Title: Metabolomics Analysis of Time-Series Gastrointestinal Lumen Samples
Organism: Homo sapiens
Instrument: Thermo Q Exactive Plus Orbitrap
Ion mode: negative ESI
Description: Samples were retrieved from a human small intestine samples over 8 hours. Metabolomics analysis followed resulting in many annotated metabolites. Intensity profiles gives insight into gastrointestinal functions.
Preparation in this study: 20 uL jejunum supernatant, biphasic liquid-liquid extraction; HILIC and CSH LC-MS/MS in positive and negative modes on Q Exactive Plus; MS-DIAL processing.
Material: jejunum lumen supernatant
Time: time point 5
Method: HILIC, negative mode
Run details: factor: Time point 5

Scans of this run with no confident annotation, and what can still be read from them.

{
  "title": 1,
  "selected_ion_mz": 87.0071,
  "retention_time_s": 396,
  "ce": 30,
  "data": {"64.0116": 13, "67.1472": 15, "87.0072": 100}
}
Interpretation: Ion formula C3H3O3-; adduct and structure open. May be an in-source fragment.

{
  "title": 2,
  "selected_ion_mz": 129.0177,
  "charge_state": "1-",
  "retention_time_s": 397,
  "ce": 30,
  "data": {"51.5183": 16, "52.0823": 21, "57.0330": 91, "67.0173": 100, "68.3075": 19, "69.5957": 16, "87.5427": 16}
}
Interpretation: Best ion formula, uncertain: C5H5O4-. (p = 0.52).
Fragment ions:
  67.0173 = C4H3O-
  57.0330 = C3H5O-

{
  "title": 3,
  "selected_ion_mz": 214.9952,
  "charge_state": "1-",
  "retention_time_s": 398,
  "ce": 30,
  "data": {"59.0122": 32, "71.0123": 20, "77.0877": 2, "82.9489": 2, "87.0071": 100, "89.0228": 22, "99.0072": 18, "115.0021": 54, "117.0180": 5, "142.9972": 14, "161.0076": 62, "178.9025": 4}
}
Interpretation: Small ions: 142.9972 C5H3O5-, 115.0021 C4H3O4-, 89.0228 C3H5O3-, 87.0071 C3H3O3-, 71.0123 C3H3O2-, 59.0122 C2H3O2-. Commonly read as 89.0228 (lactate), though other structures fit. Ranked ion formulas (unconfirmed): C5H8ClO7- (91% of fragment height). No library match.

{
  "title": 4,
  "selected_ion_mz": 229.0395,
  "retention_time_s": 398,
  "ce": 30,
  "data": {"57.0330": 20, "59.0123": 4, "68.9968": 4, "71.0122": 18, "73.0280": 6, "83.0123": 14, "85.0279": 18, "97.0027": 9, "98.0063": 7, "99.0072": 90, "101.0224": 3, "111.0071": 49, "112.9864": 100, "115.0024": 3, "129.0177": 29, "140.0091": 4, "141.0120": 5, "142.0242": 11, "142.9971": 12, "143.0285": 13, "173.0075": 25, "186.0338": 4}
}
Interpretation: Best ion formula, uncertain: C6H6N5O5-. The selected precursor is its M+1 isotope peak. (p = 0.70) The spectrum may be mixed.

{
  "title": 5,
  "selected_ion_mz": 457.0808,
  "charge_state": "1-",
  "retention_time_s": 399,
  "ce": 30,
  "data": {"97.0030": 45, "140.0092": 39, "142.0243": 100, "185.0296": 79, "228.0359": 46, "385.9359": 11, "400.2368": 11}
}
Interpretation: Best ion formula, uncertain: C12H13N10O10-. (p = 0.50).
Fragment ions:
  142.0243 = C4H4N3O3-
  140.0092 = C4H2N3O3-
  97.0030 = C3HN2O2-

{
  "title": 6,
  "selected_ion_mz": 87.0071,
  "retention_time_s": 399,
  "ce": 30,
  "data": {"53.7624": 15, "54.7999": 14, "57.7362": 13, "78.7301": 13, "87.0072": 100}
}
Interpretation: Best ion formula, uncertain: C3H3O3-. This ion alone may not settle the call.

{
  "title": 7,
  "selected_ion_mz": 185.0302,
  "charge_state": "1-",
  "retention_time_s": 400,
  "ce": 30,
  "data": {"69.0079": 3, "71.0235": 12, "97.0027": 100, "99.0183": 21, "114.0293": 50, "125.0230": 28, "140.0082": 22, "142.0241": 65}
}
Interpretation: Best ion formula, uncertain: C5H5N4O4-. (p = 0.80) The spectrum may be mixed.
Fragment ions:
  142.0241 = C4H4N3O3-
  140.0082 = C4H2N3O3-
  114.0293 = C3H4N3O2-
  99.0183 = C3H3N2O2-
  97.0027 = C3HN2O2-
  71.0235 = C2H3N2O-

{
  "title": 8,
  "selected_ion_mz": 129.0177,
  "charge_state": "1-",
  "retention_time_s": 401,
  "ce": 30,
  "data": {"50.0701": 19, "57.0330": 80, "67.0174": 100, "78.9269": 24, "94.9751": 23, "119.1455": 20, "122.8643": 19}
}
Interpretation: Best ion formula, uncertain: C5H5O4-. (p = 0.72).
Fragment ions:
  67.0174 = C4H3O-
  57.0330 = C3H5O-

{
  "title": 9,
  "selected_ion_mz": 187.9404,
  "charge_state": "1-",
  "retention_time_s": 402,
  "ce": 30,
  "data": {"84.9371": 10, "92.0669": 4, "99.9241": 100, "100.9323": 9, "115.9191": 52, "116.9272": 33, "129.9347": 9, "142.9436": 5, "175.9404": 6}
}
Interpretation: Likely inorganic or metal-containing ion. (p = 0.80)

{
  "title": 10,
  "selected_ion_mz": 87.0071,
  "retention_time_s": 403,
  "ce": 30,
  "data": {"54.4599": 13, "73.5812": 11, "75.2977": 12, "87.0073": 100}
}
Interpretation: Best ion formula, uncertain: C3H3O3-. This ion alone may not settle the call.

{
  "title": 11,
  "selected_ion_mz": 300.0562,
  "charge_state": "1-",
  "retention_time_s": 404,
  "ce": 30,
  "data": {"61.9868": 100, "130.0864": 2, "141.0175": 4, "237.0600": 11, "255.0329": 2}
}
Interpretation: Likely inorganic or metal-containing ion. (p = 0.80)

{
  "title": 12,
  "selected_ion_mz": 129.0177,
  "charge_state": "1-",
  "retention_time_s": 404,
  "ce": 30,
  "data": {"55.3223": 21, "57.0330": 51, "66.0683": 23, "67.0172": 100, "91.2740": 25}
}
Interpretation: Ion formula C5H5O4-; adduct and structure open. A better scan would help confirm this. (p = 0.98).
Fragment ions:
  67.0172 = C4H3O-
  57.0330 = C3H5O-

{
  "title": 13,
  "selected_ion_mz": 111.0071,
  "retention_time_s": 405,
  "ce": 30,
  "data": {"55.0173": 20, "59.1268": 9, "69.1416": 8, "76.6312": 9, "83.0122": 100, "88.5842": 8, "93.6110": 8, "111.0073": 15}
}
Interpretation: Ion C5H3O3-, likely [M-H]- of C5H4O3; structure open. A better scan would help confirm this. (p = 0.71).
Fragment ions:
  111.0073 = precursor
  83.0122 = C4H3O2-
  55.0173 = C3H3O-
Ranked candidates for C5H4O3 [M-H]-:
  0.24 3-hydroxy-2H-pyran-2-one, O=c1occcc1O
  0.03 3-Hydroxy-4H-pyran-4-one, O=c1ccocc1O
  0.73 something else

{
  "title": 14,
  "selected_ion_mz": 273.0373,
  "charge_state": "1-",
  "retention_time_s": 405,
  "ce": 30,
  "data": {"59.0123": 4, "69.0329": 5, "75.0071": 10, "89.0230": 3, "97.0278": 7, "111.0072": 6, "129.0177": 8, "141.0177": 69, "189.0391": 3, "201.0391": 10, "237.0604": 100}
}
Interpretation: Ion C8H14ClO8-, likely [M+Cl]- of C8H14O8; structure open. (p = 0.78).
Fragment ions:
  237.0604 = C8H13O8-
  201.0391 = C8H9O6-
  141.0177 = C6H5O4-
  129.0177 = C5H5O4-
  111.0072 = C5H3O3-
  97.0278 = C5H5O2-
  75.0071 = C2H3O3-
  69.0329 = C4H5O-
Ranked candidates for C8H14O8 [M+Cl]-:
  0.09 3,4,5-trihydroxy-6-(1,2,3-trihydroxypropyl)oxan-2-one, O=C1OC(C(O)C(O)CO)C(O)C(O)C1O
  0.09 O=C1OC(C(O)C(O)C(O)CO)C(O)C1O
  0.05 O=C(O)C(=O)CC(O)C(O)C(O)C(O)CO
  0.05 1,2,3,6,7,8-hexahydroxyoctane-4,5-dione, O=C(C(=O)C(O)C(O)CO)C(O)C(O)CO
  0.05 3-Deoxy-manno-oct-2-ulosonic acid, O=C(O)C1(O)CC(O)C(O)C(C(O)CO)O1
  0.67 something else

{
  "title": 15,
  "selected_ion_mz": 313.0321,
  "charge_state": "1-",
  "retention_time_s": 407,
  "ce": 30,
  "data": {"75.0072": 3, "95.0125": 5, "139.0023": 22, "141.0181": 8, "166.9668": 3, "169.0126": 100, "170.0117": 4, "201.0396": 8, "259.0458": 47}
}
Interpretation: Ranked ion formulas (unconfirmed): C10H14ClO9- (95% of fragment height); C11H10ClN4O5- (95% of fragment height). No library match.

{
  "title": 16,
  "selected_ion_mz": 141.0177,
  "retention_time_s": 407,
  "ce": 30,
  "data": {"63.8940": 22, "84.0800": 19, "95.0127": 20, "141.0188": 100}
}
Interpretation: Best ion formula, uncertain: C6H5O4-.
